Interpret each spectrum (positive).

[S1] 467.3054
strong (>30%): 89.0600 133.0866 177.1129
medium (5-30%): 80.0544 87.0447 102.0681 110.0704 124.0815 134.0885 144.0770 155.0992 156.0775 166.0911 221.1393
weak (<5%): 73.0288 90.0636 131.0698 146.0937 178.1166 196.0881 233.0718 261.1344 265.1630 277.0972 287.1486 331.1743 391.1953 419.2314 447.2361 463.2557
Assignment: Fragments with one fitting formula: 89.0600 C4H9O2+, 87.0447 C4H7O2+. Possible markers: 89.0600 (polyethylene glycol unit). RT 3.8 min.

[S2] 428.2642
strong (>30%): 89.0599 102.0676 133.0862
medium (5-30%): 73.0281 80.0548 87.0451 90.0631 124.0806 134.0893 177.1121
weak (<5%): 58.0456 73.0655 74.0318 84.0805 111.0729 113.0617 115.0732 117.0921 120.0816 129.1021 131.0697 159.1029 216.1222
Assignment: Best ion formula, uncertain: C22H38NO7+. This spectrum alone may not be enough to confirm it. Estimated probability 0.52. RT 3.8 min.
Annotated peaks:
- m/z 73.0281 C3H5O2+
- m/z 87.0451 C4H7O2+
- m/z 89.0599 C4H9O2+
- m/z 133.0862 C6H13O3+
- m/z 177.1121 C8H17O4+

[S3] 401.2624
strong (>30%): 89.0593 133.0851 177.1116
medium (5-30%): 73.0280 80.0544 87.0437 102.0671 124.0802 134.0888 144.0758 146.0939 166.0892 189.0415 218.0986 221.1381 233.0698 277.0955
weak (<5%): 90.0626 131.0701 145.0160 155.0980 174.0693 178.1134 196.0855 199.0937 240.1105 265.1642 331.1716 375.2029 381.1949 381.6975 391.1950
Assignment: Fragments with one fitting formula: 144.0758 C5H10N3O2+, 89.0593 C4H9O2+, 87.0437 C4H7O2+, 73.0280 C3H5O2+. Possible markers: 89.0593 (polyethylene glycol unit). RT 3.7 min.

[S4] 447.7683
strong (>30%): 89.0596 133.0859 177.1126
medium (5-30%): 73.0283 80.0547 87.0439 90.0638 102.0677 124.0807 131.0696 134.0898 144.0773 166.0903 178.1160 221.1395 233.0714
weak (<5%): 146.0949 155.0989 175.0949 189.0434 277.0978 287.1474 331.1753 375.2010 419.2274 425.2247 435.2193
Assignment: Fragments with one fitting formula: 89.0596 C4H9O2+, 87.0439 C4H7O2+, 73.0283 C3H5O2+. Possible markers: 89.0596 (polyethylene glycol unit). RT 3.8 min.

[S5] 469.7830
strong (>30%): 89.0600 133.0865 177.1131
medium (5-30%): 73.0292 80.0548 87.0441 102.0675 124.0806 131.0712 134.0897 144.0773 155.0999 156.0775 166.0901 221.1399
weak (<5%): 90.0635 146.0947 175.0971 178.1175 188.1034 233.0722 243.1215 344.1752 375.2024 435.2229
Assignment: Fragments with one fitting formula: 89.0600 C4H9O2+, 87.0441 C4H7O2+, 73.0292 C3H5O2+. Possible markers: 89.0600 (polyethylene glycol unit). RT 3.8 min.

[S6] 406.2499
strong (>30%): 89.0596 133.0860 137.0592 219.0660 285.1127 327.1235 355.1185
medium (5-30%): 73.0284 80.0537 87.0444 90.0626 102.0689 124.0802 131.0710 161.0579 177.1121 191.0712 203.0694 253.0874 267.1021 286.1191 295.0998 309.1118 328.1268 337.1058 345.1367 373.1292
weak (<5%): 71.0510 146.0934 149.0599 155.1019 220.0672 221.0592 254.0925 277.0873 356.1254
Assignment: Fragments with one fitting formula: 89.0596 C4H9O2+, 87.0444 C4H7O2+, 73.0284 C3H5O2+. Possible markers: 89.0596 (polyethylene glycol unit). RT 3.7 min.

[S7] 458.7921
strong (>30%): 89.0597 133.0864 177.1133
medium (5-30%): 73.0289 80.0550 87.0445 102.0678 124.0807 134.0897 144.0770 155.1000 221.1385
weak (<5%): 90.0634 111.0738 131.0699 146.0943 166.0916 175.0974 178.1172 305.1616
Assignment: Fragments with one fitting formula: 89.0597 C4H9O2+, 87.0445 C4H7O2+, 73.0289 C3H5O2+. Possible markers: 89.0597 (polyethylene glycol unit). RT 3.8 min.

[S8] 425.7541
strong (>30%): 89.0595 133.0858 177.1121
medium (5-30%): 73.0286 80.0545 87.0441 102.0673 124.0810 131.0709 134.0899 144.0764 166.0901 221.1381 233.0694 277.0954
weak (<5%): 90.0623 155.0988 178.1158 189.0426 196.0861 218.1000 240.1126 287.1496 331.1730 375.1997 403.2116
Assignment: Fragments with one fitting formula: 89.0595 C4H9O2+, 87.0441 C4H7O2+, 73.0286 C3H5O2+. Possible markers: 89.0595 (polyethylene glycol unit). RT 3.7 min.

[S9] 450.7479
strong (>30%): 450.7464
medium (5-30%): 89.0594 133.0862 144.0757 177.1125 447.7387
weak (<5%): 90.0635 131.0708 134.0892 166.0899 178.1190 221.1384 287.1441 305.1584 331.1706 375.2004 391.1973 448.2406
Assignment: Fragments with one fitting formula: 144.0757 C5H10N3O2+, 89.0594 C4H9O2+. Possible markers: 89.0594 (polyethylene glycol unit). RT 3.8 min.

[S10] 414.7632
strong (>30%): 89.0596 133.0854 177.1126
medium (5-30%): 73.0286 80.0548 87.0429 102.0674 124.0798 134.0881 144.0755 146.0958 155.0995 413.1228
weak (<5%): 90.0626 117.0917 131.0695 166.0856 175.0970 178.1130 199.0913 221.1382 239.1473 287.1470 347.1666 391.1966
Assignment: Fragments with one fitting formula: 146.0958 C10H12N+, 144.0755 C5H10N3O2+, 89.0596 C4H9O2+, 87.0429 C4H7O2+, 73.0286 C3H5O2+. Possible markers: 89.0596 (polyethylene glycol unit). RT 3.7 min.

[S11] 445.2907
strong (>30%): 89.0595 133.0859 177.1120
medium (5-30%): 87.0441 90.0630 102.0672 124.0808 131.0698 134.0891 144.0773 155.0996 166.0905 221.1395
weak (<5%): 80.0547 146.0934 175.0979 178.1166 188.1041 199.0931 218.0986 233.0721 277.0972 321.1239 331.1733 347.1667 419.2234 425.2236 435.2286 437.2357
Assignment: Formula candidates: C22H41N2O7+ (score 0.15, explains 69%). Fragments with one fitting formula: 89.0595 C4H9O2+, 87.0441 C4H7O2+. Possible markers: 89.0595 (polyethylene glycol unit). RT 3.8 min.

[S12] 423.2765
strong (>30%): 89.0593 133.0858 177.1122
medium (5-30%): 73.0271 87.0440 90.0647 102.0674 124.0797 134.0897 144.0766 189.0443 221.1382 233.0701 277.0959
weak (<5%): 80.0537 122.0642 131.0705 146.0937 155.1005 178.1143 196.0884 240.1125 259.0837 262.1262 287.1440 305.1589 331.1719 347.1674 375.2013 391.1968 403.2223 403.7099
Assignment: Formula candidates: C24H39O6+ (score 0.23, explains 62%). Fragments with one fitting formula: 89.0593 C4H9O2+, 87.0440 C4H7O2+, 73.0271 C3H5O2+. Possible markers: 89.0593 (polyethylene glycol unit). RT 3.7 min.

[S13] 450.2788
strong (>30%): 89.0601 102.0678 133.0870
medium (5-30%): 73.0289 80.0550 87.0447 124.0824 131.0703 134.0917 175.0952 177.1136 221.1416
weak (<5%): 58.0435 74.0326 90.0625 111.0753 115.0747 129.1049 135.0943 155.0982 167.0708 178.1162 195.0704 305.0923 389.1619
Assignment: Fragments with one fitting formula: 89.0601 C4H9O2+, 87.0447 C4H7O2+, 73.0289 C3H5O2+. Possible markers: 89.0601 (polyethylene glycol unit). RT 3.8 min.

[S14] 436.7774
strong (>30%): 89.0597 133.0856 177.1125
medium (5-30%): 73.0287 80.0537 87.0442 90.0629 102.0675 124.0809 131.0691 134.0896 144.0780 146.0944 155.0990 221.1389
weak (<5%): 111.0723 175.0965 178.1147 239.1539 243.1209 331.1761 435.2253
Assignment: Fragments with one fitting formula: 89.0597 C4H9O2+, 87.0442 C4H7O2+, 73.0287 C3H5O2+. Possible markers: 89.0597 (polyethylene glycol unit). RT 3.8 min.

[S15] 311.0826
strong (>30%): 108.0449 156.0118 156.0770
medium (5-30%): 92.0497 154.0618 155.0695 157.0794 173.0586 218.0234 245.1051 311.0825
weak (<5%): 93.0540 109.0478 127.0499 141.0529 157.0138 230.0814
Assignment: Likely Sulfadimethoxine, COc1cc(NS(=O)(=O)c2ccc(N)cc2)nc(OC)n1 (C12H14N4O4S, [M+H]+). Class: Benzene and substituted derivatives. Estimated probability 0.79. RT 3.8 min.
Annotated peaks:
- m/z 92.0497 C6H6N+ (*c1ccc(N)cc1)
- m/z 108.0449 C6H6NO+
- m/z 154.0618 C6H8N3O2+ (*Nc1cc(OC)nc(OC)n1)
- m/z 155.0695 C8H11O3+
- m/z 156.0118 C6H6NO2S+ (*S(=O)(=O)c1ccc(N)cc1)
- m/z 156.0770 C6H10N3O2+ (*Nc1cc(OC)nc(OC)n1)
- m/z 218.0234 C6H8N3O4S+ (*S(=O)(=O)Nc1cc(OC)nc(OC)n1)
- m/z 311.0825 C12H15N4O4S+ (precursor)
Ranked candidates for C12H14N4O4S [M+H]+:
- Sulfadimethoxine, COc1cc(NS(=O)(=O)c2ccc(N)cc2)nc(OC)n1, p=0.79
- sulphamoprine, COc1cc(OC)nc(NS(=O)(=O)c2ccc(N)cc2)n1, p=0.09
- Sulfadoxine, COc1ncnc(NS(=O)(=O)c2ccc(N)cc2)c1OC, p=0.05
- not listed, p=0.07

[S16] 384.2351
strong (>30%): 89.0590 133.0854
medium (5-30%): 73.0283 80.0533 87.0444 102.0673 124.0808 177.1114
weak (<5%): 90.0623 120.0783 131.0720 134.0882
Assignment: Fragments with one fitting formula: 89.0590 C4H9O2+, 87.0444 C4H7O2+, 73.0283 C3H5O2+. Possible markers: 89.0590 (polyethylene glycol unit). RT 3.7 min.

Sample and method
Organism: Homo sapiens
Instrument: maXis
Preparation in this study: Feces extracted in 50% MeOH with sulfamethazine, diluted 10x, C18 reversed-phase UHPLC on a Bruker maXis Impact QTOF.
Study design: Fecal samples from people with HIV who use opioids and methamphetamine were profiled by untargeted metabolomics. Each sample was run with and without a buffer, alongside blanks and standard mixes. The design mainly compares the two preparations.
Sample: extract: 50% methanol; material: feces; clinical group: HIV infection with opioid and methamphetamine addiction; treatment: with buffer; method: C18 RP-UHPLC, Bruker maXis Impact
Study: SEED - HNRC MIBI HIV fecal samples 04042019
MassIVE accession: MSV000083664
